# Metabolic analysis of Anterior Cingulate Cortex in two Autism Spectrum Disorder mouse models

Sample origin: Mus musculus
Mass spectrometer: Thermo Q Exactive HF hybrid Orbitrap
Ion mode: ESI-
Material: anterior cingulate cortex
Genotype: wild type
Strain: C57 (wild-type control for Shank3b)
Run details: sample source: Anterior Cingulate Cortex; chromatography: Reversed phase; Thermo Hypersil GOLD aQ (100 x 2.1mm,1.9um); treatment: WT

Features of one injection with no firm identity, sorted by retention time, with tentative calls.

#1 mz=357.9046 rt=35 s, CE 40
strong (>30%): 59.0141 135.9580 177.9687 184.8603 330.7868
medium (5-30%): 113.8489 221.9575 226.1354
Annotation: Reads as inorganic or metal-containing ion. Estimated probability 0.65.

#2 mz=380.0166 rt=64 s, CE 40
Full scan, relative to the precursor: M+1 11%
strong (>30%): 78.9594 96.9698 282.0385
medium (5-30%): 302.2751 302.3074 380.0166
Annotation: Tentative composition C8H16NO12P2-. Class: Organooxygen compounds. Estimated probability 0.85.
Fragment ions: m/z 78.9594 O3P-; m/z 96.9698 H2O4P-; m/z 282.0385 C8H13NO8P- (loss of H3PO4); m/z 380.0166 C8H16NO12P2- (precursor)

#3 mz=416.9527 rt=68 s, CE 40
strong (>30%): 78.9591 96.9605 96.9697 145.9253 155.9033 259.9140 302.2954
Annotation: Reads as inorganic or metal-containing ion. Estimated probability 0.65. The spectrum may be mixed.

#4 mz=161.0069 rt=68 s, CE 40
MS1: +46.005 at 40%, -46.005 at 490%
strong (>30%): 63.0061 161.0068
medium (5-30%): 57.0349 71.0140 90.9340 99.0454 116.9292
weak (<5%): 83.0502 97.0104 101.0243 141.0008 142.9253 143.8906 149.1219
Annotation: Not annotated.

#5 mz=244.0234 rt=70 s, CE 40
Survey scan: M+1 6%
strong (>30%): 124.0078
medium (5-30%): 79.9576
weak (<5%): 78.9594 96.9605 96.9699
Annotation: Tentative composition C5H11NO8P-. Some main peaks are unassigned, so the spectrum may be mixed.

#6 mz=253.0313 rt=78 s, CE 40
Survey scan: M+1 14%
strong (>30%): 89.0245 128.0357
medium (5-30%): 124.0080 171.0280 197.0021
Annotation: No confident match or formula.

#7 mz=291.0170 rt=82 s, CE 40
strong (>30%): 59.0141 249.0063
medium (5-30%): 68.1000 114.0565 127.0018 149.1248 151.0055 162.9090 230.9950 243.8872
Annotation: Losses from the precursor: C2H2O to 249.0063, C2H4O2 to 230.9950.

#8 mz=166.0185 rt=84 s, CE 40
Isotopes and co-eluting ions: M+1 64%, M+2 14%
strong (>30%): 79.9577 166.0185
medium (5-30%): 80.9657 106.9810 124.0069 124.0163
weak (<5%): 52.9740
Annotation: Losses from the precursor: C2H2O to 124.0069.

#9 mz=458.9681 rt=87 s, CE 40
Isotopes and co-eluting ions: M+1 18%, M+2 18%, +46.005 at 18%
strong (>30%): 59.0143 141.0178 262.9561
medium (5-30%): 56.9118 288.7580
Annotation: Probably not a sample metabolite as such: salt cluster ion, C10H16O11Na3K2-. Estimated probability 0.51.

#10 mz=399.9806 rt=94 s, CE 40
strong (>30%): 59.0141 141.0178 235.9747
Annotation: Probably not a sample metabolite as such: salt cluster ion, C8H14NO10PNa2K-. Estimated probability 0.83.

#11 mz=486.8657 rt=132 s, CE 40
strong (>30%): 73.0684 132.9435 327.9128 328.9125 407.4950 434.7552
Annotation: Reads as inorganic or metal-containing ion. Estimated probability 0.65.

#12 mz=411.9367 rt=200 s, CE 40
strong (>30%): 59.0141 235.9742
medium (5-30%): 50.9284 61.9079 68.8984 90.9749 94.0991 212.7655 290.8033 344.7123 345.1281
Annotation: Reads as inorganic or metal-containing ion. Estimated probability 0.65.

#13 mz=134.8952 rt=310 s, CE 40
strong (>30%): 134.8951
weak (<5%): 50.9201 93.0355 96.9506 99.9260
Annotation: Reads as inorganic or metal-containing ion. Estimated probability 0.65.

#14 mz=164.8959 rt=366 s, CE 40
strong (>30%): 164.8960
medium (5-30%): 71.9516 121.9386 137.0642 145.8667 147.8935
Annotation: Reads as inorganic or metal-containing ion. Estimated probability 0.65.

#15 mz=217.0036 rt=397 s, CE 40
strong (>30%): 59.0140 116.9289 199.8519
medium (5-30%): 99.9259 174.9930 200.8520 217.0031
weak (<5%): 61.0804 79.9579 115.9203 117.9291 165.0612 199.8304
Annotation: Unassigned. The spectrum may be mixed.
